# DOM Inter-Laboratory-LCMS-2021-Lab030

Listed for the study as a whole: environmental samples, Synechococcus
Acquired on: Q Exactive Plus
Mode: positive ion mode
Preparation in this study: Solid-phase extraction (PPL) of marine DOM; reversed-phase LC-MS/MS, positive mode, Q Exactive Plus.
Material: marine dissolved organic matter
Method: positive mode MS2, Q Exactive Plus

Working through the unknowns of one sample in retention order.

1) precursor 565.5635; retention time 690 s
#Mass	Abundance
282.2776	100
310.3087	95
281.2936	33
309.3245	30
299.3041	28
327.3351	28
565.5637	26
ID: [M+H]+ of C36H72N2O2; probably N-[2-(hexadecanoylamino)ethyl]octadecanamide, CCCCCCCCCCCCCCCCCC(=O)NCCNC(=O)CCCCCCCCCCCCCCC or a near isomer. Likely class: Fatty Acyls. Estimated probability 0.73.
Candidates for C36H72N2O2 [M+H]+, with the chance of each: N-[2-(hexadecanoylamino)ethyl]octadecanamide, CCCCCCCCCCCCCCCCCC(=O)NCCNC(=O)CCCCCCCCCCCCCCC: 0.73; none of these: 0.27
Peak formulas, by exact mass: 281.2936 C18H37N2+; 282.2776 C18H36NO+; 299.3041 C18H39N2O+; 309.3245 C20H41N2+; 310.3087 C20H40NO+; 327.3351 C20H43N2O+; 565.5637 precursor

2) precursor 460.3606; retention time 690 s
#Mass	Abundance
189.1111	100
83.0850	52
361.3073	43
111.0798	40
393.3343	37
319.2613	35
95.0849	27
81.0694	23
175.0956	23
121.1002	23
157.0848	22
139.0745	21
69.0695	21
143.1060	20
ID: Ion C25H50NO6+, likely [M+NH4]+ of C25H46O6; structure open. A better scan would help confirm this. Estimated probability 0.89.
Peak formulas, by exact mass: 69.0695 C5H9+; 81.0694 C6H9+; 83.0850 C6H11+; 95.0849 C7H11+; 111.0798 C7H11O+; 121.1002 C9H13+; 139.0745 C8H11O2+; 143.1060 C8H15O2+; 157.0848 C8H13O3+; 175.0956 C8H15O4+; 189.1111 C9H17O4+; 361.3073 C24H41O2+

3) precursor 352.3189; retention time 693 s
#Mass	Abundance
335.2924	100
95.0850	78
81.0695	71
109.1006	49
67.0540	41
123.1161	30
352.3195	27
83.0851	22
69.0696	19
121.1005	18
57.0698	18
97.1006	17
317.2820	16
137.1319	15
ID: A weak lead: FA 22:3, C22H38O2, [M+NH4]+. Estimated probability 0.51.
Peak formulas, by exact mass: 57.0698 C4H9+; 67.0540 C5H7+; 69.0696 C5H9+; 81.0695 C6H9+; 83.0851 C6H11+; 95.0850 C7H11+; 97.1006 C7H13+; 109.1006 C8H13+; 121.1005 C9H13+; 123.1161 C9H15+; 137.1319 C10H17+; 317.2820 C22H37O+; 335.2924 C22H39O2+; 352.3195 precursor
